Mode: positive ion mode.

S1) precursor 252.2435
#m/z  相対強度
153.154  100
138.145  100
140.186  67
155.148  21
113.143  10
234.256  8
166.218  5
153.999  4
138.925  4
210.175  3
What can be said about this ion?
The ion is C15H30N3+. A better scan would help confirm this. Much of the strong signal is not assigned to this ion. Retention 31.9 min.

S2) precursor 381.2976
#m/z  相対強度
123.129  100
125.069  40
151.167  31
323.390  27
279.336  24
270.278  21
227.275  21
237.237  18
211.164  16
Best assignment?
Best ion formula, uncertain: C21H42NaO4+. A better scan would help confirm this. Retention 32.1 min.

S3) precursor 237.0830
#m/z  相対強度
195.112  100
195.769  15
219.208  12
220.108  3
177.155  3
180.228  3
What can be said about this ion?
Likely calcium adduct ion: CaC8H21O3S+. A better scan would help confirm this. Retention 32.0 min.

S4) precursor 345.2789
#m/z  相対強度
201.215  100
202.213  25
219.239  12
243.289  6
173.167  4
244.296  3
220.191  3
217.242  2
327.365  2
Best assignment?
The ion is C23H37O2+. A better scan would help confirm this. Retention 31.8 min.

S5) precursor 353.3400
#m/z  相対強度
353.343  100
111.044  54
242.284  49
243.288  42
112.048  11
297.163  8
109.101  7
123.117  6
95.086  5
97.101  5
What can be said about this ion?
Small ions: 123.117 C9H15+, 109.101 C8H13+, 97.101 C7H13+, 95.086 C7H11+. No formula scored well. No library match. Retention 32.7 min.

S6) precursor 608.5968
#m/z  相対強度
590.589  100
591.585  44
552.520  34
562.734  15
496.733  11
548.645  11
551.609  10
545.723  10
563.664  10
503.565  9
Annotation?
Likely the lipid Cer 39:1;O2 (C39H77NO3, [M+H]+). Retention 32.0 min.

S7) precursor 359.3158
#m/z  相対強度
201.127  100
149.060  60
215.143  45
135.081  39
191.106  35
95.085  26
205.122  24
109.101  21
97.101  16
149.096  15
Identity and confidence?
The ion is C21H43O4+. Retention 32.1 min.

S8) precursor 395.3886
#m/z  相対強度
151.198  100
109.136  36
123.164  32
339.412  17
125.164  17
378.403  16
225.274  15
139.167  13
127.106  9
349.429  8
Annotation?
The ion is C26H51O2+. A better scan would help confirm this. Much of the strong signal is not assigned to this ion. Retention 32.8 min.

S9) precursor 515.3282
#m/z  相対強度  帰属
403.203  100  C23H32O4P+
459.266  48  C27H40O4P+ (loss of C4H8)
347.141  16  C19H24O4P+
227.201  7
515.328  7  C31H48O4P+ (precursor)
Identity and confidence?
Likely formula C31H47O4P ([M+H]+, ion C31H48O4P+). Retention 32.9 min.

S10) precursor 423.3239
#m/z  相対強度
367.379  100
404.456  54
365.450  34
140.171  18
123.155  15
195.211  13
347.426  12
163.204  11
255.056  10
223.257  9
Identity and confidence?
Best ion formula, uncertain: C27H44NaO2+. Another ion of the same compound would help confirm this. Retention 32.6 min.

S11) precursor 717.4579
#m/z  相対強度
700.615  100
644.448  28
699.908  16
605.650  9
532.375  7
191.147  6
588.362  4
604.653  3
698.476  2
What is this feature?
Best ion formula, uncertain: C42H61N4O6+. A better scan would help confirm this. Much of the strong signal is not assigned to this ion. Retention 31.9 min.

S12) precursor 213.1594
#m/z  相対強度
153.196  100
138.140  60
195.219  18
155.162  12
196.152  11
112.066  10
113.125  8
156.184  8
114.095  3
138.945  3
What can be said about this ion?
Best ion formula, uncertain: C11H21N2O2+. Much of the strong signal is not assigned to this ion. Retention 32.6 min.

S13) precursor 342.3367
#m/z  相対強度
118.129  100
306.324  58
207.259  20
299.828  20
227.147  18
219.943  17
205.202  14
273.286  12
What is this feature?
Best ion formula, uncertain: C21H44NO2+. A better scan would help confirm this. Much of the strong signal is not assigned to this ion. Retention 31.6 min.

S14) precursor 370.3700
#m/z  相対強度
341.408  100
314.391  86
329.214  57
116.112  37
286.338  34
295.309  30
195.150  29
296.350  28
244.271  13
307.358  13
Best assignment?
Best ion formula, uncertain: C23H48NO2+. A better scan would help confirm this. Much of the strong signal is not assigned to this ion. Retention 32.5 min.

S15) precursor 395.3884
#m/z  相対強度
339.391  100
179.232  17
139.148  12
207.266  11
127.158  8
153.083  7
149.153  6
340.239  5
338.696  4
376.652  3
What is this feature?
The ion is C26H51O2+. A better scan would help confirm this. Much of the strong signal is not assigned to this ion. Retention 31.8 min.

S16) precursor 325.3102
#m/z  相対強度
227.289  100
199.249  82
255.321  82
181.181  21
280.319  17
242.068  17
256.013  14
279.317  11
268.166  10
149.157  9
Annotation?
The ion is C21H41O2+. A better scan would help confirm this. Much of the strong signal is not assigned to this ion. Retention 31.9 min.

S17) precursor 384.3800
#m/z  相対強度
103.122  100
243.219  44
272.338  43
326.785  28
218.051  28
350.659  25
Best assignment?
Best ion formula, uncertain: C24H50NO2+. A better scan would help confirm this. Much of the strong signal is not assigned to this ion. Retention 32.6 min.

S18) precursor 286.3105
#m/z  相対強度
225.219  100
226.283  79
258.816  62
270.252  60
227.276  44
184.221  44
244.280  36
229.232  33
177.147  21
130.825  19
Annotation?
Best ion formula, uncertain: C18H40NO+. A better scan would help confirm this. Much of the strong signal is not assigned to this ion. Retention 32.8 min.

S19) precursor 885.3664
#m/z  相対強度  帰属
119.086  100  C9H11+
689.242  60
649.211  40
807.320  35  C47H53O8P2+ (loss of C6H6)
767.290  33
91.054  18  C7H7+
571.164  18
729.273  17  C41H47O8P2+
885.368  12  C53H59O8P2+ (precursor)
377.055  12
What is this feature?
[M+H]+ of C53H58O8P2; best candidate, uncertain: CC(C)(c1ccccc1)c1ccc(OP2(=O)OCC3(CO2)COP(=O)(Oc2ccc(C(C)(C)c4ccccc4)cc2C(C)(C)c2ccccc2)OC3)c(C(C)(C)c2ccccc2)c1. A better scan would help confirm this. Retention 32.0 min.
Chance of each structure for C53H58O8P2 [M+H]+: CC(C)(c1ccccc1)c1ccc(OP2(=O)OCC3(CO2)COP(=O)(Oc2ccc(C(C)(C)c4ccccc4)cc2C(C)(C)c2ccccc2)OC3)c(C(C)(C)c2ccccc2)c1 (0.64) | none of these (0.36)

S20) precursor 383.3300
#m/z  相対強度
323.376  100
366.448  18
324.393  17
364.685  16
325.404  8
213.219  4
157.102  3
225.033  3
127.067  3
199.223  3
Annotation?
Best ion formula, uncertain: C27H43O+. A better scan would help confirm this. Much of the strong signal is not assigned to this ion. Retention 32.8 min.

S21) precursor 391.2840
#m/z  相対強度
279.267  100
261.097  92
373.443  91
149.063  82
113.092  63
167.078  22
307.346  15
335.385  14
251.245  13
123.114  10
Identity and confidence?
Best ion formula, uncertain: C24H39O4+. Much of the strong signal is not assigned to this ion. Retention 32.3 min.

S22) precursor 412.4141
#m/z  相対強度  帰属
356.386  100  C23H50NO+ (loss of C3H4O)
395.479  57
355.393  22  C24H51O+ (loss of C2H3NO)
357.201  6
383.673  4
301.245  3
299.355  3
Identity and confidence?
Best ion formula, uncertain: C26H54NO2+. Retention 32.3 min.

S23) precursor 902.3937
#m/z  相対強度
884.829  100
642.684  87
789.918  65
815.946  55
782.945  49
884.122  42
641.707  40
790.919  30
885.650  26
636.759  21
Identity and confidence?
Best ion formula, uncertain: C53H62NO8P2+. Another ion of the same compound would help confirm this. Much of the strong signal is not assigned to this ion. Retention 32.2 min.

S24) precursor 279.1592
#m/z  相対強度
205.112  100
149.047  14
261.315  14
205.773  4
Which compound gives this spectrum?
Best ion formula, uncertain: C16H23O4+. A better scan would help confirm this. Much of the strong signal is not assigned to this ion. Retention 32.8 min.

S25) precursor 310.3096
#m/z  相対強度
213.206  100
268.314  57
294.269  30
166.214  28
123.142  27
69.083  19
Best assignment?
Best ion formula, uncertain: C20H40NO+. Much of the strong signal is not assigned to this ion. Retention 32.7 min.

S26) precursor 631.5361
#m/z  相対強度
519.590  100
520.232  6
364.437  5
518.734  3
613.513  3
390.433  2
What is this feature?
Reads as inorganic or metal-containing ion. A better scan would help confirm this. Retention 32.8 min.

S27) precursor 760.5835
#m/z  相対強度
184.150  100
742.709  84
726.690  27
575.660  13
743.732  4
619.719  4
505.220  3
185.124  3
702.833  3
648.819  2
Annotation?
Best ion formula, uncertain: C42H83NO8P+. A better scan would help confirm this. Much of the strong signal is not assigned to this ion. Retention 32.9 min.

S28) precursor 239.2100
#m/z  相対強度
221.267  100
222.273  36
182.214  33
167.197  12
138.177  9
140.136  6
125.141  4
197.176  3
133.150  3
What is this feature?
The ion is C14H27N2O+. A better scan would help confirm this. Much of the strong signal is not assigned to this ion. Retention 32.7 min.

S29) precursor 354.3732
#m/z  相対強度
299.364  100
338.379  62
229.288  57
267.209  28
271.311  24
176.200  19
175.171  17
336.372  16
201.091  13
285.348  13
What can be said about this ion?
Best ion formula, uncertain: C23H48NO+. A better scan would help confirm this. Much of the strong signal is not assigned to this ion. Retention 31.7 min.

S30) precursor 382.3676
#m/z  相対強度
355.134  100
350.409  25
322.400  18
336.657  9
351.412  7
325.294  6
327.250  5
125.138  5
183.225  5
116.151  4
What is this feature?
Best ion formula, uncertain: C24H48NO2+. A better scan would help confirm this. Much of the strong signal is not assigned to this ion. Retention 31.7 min.

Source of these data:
Organism or sample type: Homo sapiens
Instrument: LTQ Orbitrap Velos
Treatment: icMERS-CoV infection
Material: primary human airway epithelial cells
Time: 48 h
Method: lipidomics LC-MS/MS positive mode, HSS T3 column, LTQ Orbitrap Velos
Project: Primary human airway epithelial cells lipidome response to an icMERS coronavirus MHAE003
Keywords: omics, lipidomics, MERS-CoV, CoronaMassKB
